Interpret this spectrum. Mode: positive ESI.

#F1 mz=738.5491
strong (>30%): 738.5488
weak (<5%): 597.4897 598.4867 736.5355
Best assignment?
Tentative composition C40H77NNaO9+. This ion alone may not settle the call. Observed at 10.1 min.

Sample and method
Source given for the study: food metagenome
Acquired on: maXis
Preparation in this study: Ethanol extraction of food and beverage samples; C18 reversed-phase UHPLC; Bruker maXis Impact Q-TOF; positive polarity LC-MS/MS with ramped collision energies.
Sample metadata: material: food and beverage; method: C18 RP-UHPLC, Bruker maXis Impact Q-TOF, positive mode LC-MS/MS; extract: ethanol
Title: Global Foodomics dataset 3500
